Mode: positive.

add_spectrum(spectrumId="S1", precursorCharge="1+", parentMz=449.3832, ions=[(57.034,63,"C3H5O+"),(57.070,898,"C4H9+"),(59.049,806,"C3H7O+"),(71.086,1000,"C5H11+"),(83.085,40),(85.101,995,"C6H13+"),(86.104,35),(89.060,145),(99.117,92,"C7H15+"),(101.096,52,"C6H13O+"),(117.091,248,"C6H13O2+"),(141.164,37),(199.205,68,"C13H27O+"),(257.247,84,"C16H33O2+")])
-> Likely formula C25H52O6 ([M+H]+, ion C25H53O6+). Eluted at 8.4 min.
Chance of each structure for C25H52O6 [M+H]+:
  0.13 CCCCCCCCCCCCOCC(C)OCC(C)OCC(C)OCCOCCO
  0.06 CCCCCCCCCCOCC(C)OCC(C)OCC(C)OCC(C)OCC(C)O (in silico)
  0.04 CCCCCCCCCCOC(C)COC(C)COC(C)COC(C)COC(C)CO
  0.77 not listed

add_spectrum(spectrumId="S2", precursorCharge="1+", parentMz=705.5117, ions=[(57.070,6,"C4H9+"),(59.049,6,"C3H7O+"),(71.086,6,"C5H11+"),(89.060,12,"C4H9O2+"),(133.086,6,"C6H13O3+"),(585.434,18),(705.509,1000,"C36H74NaO11+ precursor")])
-> Tentatively CCCCCCCCCCCCCCCCOCCOCCOCCOCCOCCOCCOCCOCCOCCOCCO or a related isomer (C36H74O11, [M+Na]+). This ion alone may not settle the call. Eluted at 8.3 min.

add_spectrum(spectrumId="S3", precursorCharge="1+", parentMz=744.5819, ions=[(57.070,992,"C4H9+"),(59.049,337,"C3H7O+"),(69.070,32),(71.086,1000,"C5H11+"),(72.089,34),(83.085,35),(85.101,707,"C6H13+"),(87.044,114,"C4H7O2+"),(89.060,669,"C4H9O2+"),(97.101,54,"C7H13+"),(99.117,122,"C7H15+"),(101.096,42,"C6H13O+"),(111.117,34),(113.132,69,"C8H17+"),(117.091,130,"C6H13O2+"),(127.148,39),(130.086,38),(131.070,38),(133.086,504,"C6H13O3+"),(169.195,43,"C12H25+"),(175.096,32),(177.112,174,"C8H17O4+"),(221.138,39),(227.237,92,"C15H31O+"),(255.268,70,"C17H35O+"),(285.279,120,"C18H37O2+"),(327.201,58,"C14H31O8+"),(415.253,63,"C18H39O10+"),(744.586,56,"C38H82NO12+ precursor")])
-> Likely formula C38H78O12 ([M+NH4]+, ion C38H82NO12+). Eluted at 8.6 min.
Chance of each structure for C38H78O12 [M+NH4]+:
  0.15 CCCCCCCCCCCCOCC(C)OCC(C)OCC(C)OCC(C)OCCOCCOCCOCCOCCOCCOCCO (in silico)
  0.85 not listed

add_spectrum(spectrumId="S4", precursorCharge="1+", parentMz=399.2505, ions=[(55.055,238,"C4H7+"),(57.070,660,"C4H9+"),(59.049,74,"C3H7O+"),(67.054,32),(69.070,47,"C5H9+"),(71.086,55,"C5H11+"),(81.070,46,"C6H9+"),(83.085,291,"C6H11+"),(89.060,78,"C4H9O2+"),(95.086,44,"C7H11+"),(97.065,67,"C6H9O+"),(97.101,41,"C7H13+"),(98.984,159,"H4O4P+"),(101.096,390,"C6H13O+"),(109.101,66,"C8H13+"),(115.075,46,"C6H11O2+"),(125.000,49,"C2H6O4P+"),(125.060,35),(125.096,31),(142.122,83),(143.010,142,"C2H8O5P+"),(199.073,1000,"C6H16O5P+"),(200.077,39),(243.099,37),(296.295,78),(299.162,444,"C12H28O6P+"),(311.295,110),(372.207,53),(380.313,55),(399.250,92,"C18H40O7P+ precursor")])
-> Likely Tri(butoxyethyl)phosphate, CCCCOCCOP(=O)(OCCOCCCC)OCCOCCCC (C18H39O7P, [M+H]+). Likely class: Organic phosphoric acids and derivatives. Eluted at 8.3 min.
Chance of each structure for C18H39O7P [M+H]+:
  0.78 Tri(butoxyethyl)phosphate, CCCCOCCOP(=O)(OCCOCCCC)OCCOCCCC
  0.22 not listed

add_spectrum(spectrumId="S5", precursorCharge="1+", parentMz=378.3574, ions=[(57.070,910,"C4H9+"),(59.049,252,"C3H7O+"),(69.070,41,"C5H9+"),(71.086,1000,"C5H11+"),(72.089,30),(83.085,38),(85.101,642,"C6H13+"),(89.060,606),(97.101,61,"C7H13+"),(99.117,104,"C7H15+"),(107.070,66,"C4H11O3+"),(113.132,53,"C8H17+"),(117.091,72,"C6H13O2+"),(127.148,37),(130.086,51),(133.086,143),(151.096,438,"C6H15O4+"),(197.226,37),(227.236,37),(255.268,40),(285.279,61,"C18H37O2+ (loss of C3H11NO2)"),(337.103,117),(338.341,37),(361.331,156,"C21H45O4+ (loss of NH3)")])
-> Tentatively 2-[2-(2-pentadecoxyethoxy)ethoxy]ethanol, CCCCCCCCCCCCCCCOCCOCCOCCO or a related isomer (C21H44O4, [M+NH4]+). Likely class: Organooxygen compounds. Eluted at 8.5 min.
Chance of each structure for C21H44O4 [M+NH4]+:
  0.29 2-[2-(2-pentadecoxyethoxy)ethoxy]ethanol, CCCCCCCCCCCCCCCOCCOCCOCCO
  0.71 not listed

add_spectrum(spectrumId="S6", precursorCharge="1+", parentMz=758.5989, ions=[(57.070,720,"C4H9+"),(59.049,204,"C3H7O+"),(69.070,68,"C5H9+"),(71.086,694,"C5H11+"),(73.065,218,"C4H9O+"),(83.085,50,"C6H11+"),(85.101,504,"C6H13+"),(87.044,149,"C4H7O2+"),(89.060,1000,"C4H9O2+"),(97.101,104,"C7H13+"),(99.117,96,"C7H15+"),(107.070,31),(111.117,81,"C8H15+"),(113.132,50,"C8H17+"),(117.091,279,"C6H13O2+"),(130.086,85),(131.107,76,"C7H15O2+"),(133.086,163,"C6H13O3+"),(161.117,65,"C8H17O3+"),(169.195,62,"C12H25+"),(175.133,57,"C9H19O3+"),(177.112,133,"C8H17O4+"),(213.221,56,"C14H29O+"),(257.247,279,"C16H33O2+"),(258.251,32),(283.175,34),(301.273,121,"C18H37O3+")])
-> Likely formula C39H80O12 ([M+NH4]+, ion C39H84NO12+). Likely class: Organooxygen compounds. Eluted at 8.5 min.
Chance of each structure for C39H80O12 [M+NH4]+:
  0.49 CCCCCCCCCCCCOCC(C)OCC(C)OCC(C)OCC(C)OCC(C)OCCOCCOCCOCCOCCOCCO
  0.51 not listed

add_spectrum(spectrumId="S7", precursorCharge="1+", parentMz=846.6494, ions=[(59.049,1000,"C3H7O+"),(69.070,33),(71.086,345,"C5H11+"),(73.065,115,"C4H9O+"),(85.101,275,"C6H13+"),(87.044,137,"C4H7O2+"),(89.060,487,"C4H9O2+"),(97.101,61,"C7H13+"),(99.117,40,"C7H15+"),(101.096,36),(111.117,36),(115.112,209,"C7H15O+"),(117.091,289,"C6H13O2+"),(130.086,37),(131.106,30),(133.086,131,"C6H13O3+"),(161.117,39),(169.195,31),(173.153,299,"C10H21O2+"),(175.133,48,"C9H19O3+"),(177.112,75,"C8H17O4+"),(231.195,37),(257.247,103,"C16H33O2+"),(301.274,60,"C18H37O3+")])
-> Likely formula C43H88O14 ([M+NH4]+, ion C43H92NO14+). Eluted at 8.4 min.
Chance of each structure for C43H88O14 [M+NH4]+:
  0.14 CCCCCCCCCCCCOCC(C)OCC(C)OCC(C)OCC(C)OCC(C)OCCOCCOCCOCCOCCOCCOCCOCCO (in silico)
  0.86 not listed

add_spectrum(spectrumId="S8", precursorCharge="1+", parentMz=405.3567, ions=[(57.070,1000,"C4H9+"),(59.049,379,"C3H7O+"),(71.086,977,"C5H11+"),(85.101,692,"C6H13+"),(89.060,198),(97.101,36),(99.117,94,"C7H15+"),(103.075,65,"C5H11O2+"),(113.132,49,"C8H17+"),(117.091,93,"C6H13O2+"),(133.086,90),(151.096,31),(169.195,31),(195.123,56,"C8H19O5+"),(227.237,35),(285.278,35)])
-> Likely formula C23H48O5 ([M+H]+, ion C23H49O5+). Eluted at 8.4 min.

add_spectrum(spectrumId="S9", precursorCharge="1+", parentMz=774.5919, ions=[(57.070,580,"C4H9+"),(59.049,134,"C3H7O+"),(71.085,602,"C5H11+"),(73.065,55,"C4H9O+"),(85.101,433,"C6H13+"),(87.044,138,"C4H7O2+"),(89.060,1000,"C4H9O2+"),(97.101,37),(99.117,58,"C7H15+"),(103.075,40),(113.132,35),(117.091,91,"C6H13O2+"),(130.086,63),(131.070,54,"C6H11O3+"),(133.086,682,"C6H13O3+"),(175.096,43,"C8H15O4+"),(177.112,239,"C8H17O4+"),(221.138,43,"C10H21O5+"),(227.236,32),(285.279,44,"C18H37O2+"),(299.294,34),(503.306,47,"C22H47O12+"),(774.592,61,"C39H84NO13+ precursor")])
-> Likely formula C39H80O13 ([M+NH4]+, ion C39H84NO13+). Eluted at 8.3 min.
Chance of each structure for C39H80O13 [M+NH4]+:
  0.08 CCCCCCCCCCCCCCCOCCOCCOCCOCCOCCOCCOCCOCCOCCOCCOCCOCCO
  0.03 CCCCCCCCCCCCCOCC(C)OCC(C)OCCOCCOCCOCCOCCOCCOCCOCCOCCOCCO (in silico)
  0.03 CCCCCCCCCCCCOCC(C)OCC(C)OCC(C)OCCOCCOCCOCCOCCOCCOCCOCCOCCO (in silico)
  0.86 not listed

add_spectrum(spectrumId="S10", precursorCharge="1+", parentMz=876.6597, ions=[(69.070,31),(71.086,1000,"C5H11+"),(83.085,37),(85.101,715,"C6H13+"),(87.044,192,"C4H7O2+"),(89.060,900,"C4H9O2+"),(97.101,54,"C7H13+"),(99.117,86,"C7H15+"),(111.117,36),(113.132,55,"C8H17+"),(117.091,108,"C6H13O2+"),(127.148,37),(130.086,68),(131.070,63,"C6H11O3+"),(133.086,683,"C6H13O3+"),(175.096,48,"C8H15O4+"),(177.112,249,"C8H17O4+"),(197.226,51,"C14H29+"),(221.138,48,"C10H21O5+"),(227.237,35),(255.268,95,"C17H35O+"),(285.279,46,"C18H37O2+"),(313.310,36),(547.332,68,"C24H51O13+"),(876.662,86,"C44H94NO15+ precursor")])
-> Likely formula C44H90O15 ([M+NH4]+, ion C44H94NO15+). Eluted at 8.5 min.
Chance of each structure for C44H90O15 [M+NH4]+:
  0.19 CCCCCCCCCCCCOCC(C)OCC(C)OCC(C)OCC(C)OCCOCCOCCOCCOCCOCCOCCOCCOCCOCCO (in silico)
  0.81 not listed

add_spectrum(spectrumId="S11", precursorCharge="1+", parentMz=510.4359, ions=[(57.070,938,"C4H9+"),(59.049,289,"C3H7O+"),(71.086,1000,"C5H11+"),(83.085,36),(85.101,756,"C6H13+"),(89.060,709),(97.101,46,"C7H13+"),(99.117,146,"C7H15+"),(103.075,72,"C5H11O2+"),(111.117,36),(113.132,80,"C8H17+"),(117.091,112,"C6H13O2+"),(127.148,50,"C9H19+"),(133.086,603),(151.096,39),(169.195,54,"C12H25+"),(177.112,113),(191.128,64,"C9H19O4+"),(209.138,32),(221.138,43),(227.237,109,"C15H31O+"),(239.149,138,"C10H23O6+"),(255.268,34),(283.175,92,"C12H27O7+"),(285.279,142),(299.294,37),(493.409,153,"C27H57O7+ (loss of NH3)")])
-> Tentatively CCCCCCCCCCCCCCCOCCOCCOCCOCCOCCOCCO or a related isomer (C27H56O7, [M+NH4]+). Eluted at 8.4 min.
Chance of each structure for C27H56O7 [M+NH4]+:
  0.36 CCCCCCCCCCCCCCCOCCOCCOCCOCCOCCOCCO
  0.05 CCCCCCCCCCCCOCCOCCOCCOCCOCCOCCOC(C)C
  0.59 not listed

add_spectrum(spectrumId="S12", precursorCharge="1+", parentMz=1008.7390, ions=[(71.086,1000,"C5H11+"),(83.085,35),(85.101,909,"C6H13+"),(87.044,184,"C4H7O2+"),(89.060,720,"C4H9O2+"),(97.101,56,"C7H13+"),(99.117,119,"C7H15+"),(101.096,40,"C6H13O+"),(111.117,41,"C8H15+"),(113.132,79,"C8H17+"),(117.091,226,"C6H13O2+"),(127.148,33),(130.086,57),(131.070,57,"C6H11O3+"),(133.086,576,"C6H13O3+"),(169.195,93,"C12H25+"),(175.096,45,"C8H15O4+"),(177.112,216,"C8H17O4+"),(221.138,35),(227.237,207,"C15H31O+"),(285.278,270,"C18H37O2+"),(591.358,80,"C26H55O14+"),(1008.741,165,"C50H106NO18+ precursor")])
-> Likely formula C50H102O18 ([M+NH4]+, ion C50H106NO18+). This scan alone may not settle the call. Eluted at 8.4 min.
Chance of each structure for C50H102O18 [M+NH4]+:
  0.40 CCCCCCCCCCCCCCCCOCCOCCOCCOCCOCCOCCOCCOCCOCCOCCOCCOCCOCCOCCOCCOCCOCCO
  0.60 not listed

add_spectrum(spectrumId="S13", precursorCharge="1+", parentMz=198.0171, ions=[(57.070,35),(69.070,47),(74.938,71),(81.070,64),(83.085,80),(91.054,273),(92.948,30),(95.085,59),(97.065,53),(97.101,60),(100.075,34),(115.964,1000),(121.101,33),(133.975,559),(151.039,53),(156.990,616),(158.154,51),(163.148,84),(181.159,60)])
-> No confident formula. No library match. Eluted at 8.6 min.

add_spectrum(spectrumId="S14", precursorCharge="1+", parentMz=471.3651, ions=[(57.070,123,"C4H9+"),(59.049,85,"C3H7O+"),(69.070,18,"C5H9+"),(71.086,112,"C5H11+"),(81.070,13),(83.086,19,"C6H11+"),(85.101,79,"C6H13+"),(87.044,19,"C4H7O2+"),(89.060,84),(95.086,16),(97.101,15),(107.085,14),(109.101,14),(117.091,14),(133.086,38),(165.088,444),(166.091,18),(167.105,19,"C8H16NaO2+"),(177.113,14),(181.119,418,"C9H18NaO2+"),(325.234,319,"C17H34NaO4+"),(326.237,38),(343.246,33,"C17H36NaO5+"),(367.281,17),(425.323,76,"C23H46NaO5+ (loss of C2H6O)"),(471.368,1000,"C25H52NaO6+ precursor")])
-> Likely formula C25H52O6 ([M+Na]+, ion C25H52NaO6+). This ion alone may not settle the call. Eluted at 8.2 min.

add_spectrum(spectrumId="S15", precursorCharge="1+", parentMz=686.5394, ions=[(57.070,644,"C4H9+"),(59.049,151,"C3H7O+"),(71.086,675,"C5H11+"),(73.065,55,"C4H9O+"),(83.085,31),(85.101,484,"C6H13+"),(87.044,106,"C4H7O2+"),(89.060,1000,"C4H9O2+"),(97.101,47,"C7H13+"),(99.117,83,"C7H15+"),(103.075,36),(113.132,39),(117.091,80,"C6H13O2+"),(130.086,68),(131.070,46,"C6H11O3+"),(133.086,691,"C6H13O3+"),(175.096,31),(177.112,264,"C8H17O4+"),(221.138,49,"C10H21O5+"),(227.237,43,"C15H31O+"),(283.175,30),(285.278,46,"C18H37O2+"),(299.294,38),(327.201,52,"C14H31O8+"),(415.253,71,"C18H39O10+"),(669.515,37),(686.539,49,"C35H76NO11+ precursor")])
-> Tentatively CCCCCCCCCCCCCCCOCCOCCOCCOCCOCCOCCOCCOCCOCCOCCO or a related isomer (C35H72O11, [M+NH4]+). Eluted at 8.4 min.
Chance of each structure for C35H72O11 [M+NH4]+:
  0.40 CCCCCCCCCCCCCCCOCCOCCOCCOCCOCCOCCOCCOCCOCCOCCO
  0.60 not listed

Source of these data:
Source given for the study: built environment
Instrument: Q Exactive
Run details: surface location: garbage_can; setting: office building; material: metal surface swab; extract: 50% ethanol; method: C18 positive ESI Q Exactive Plus
Study: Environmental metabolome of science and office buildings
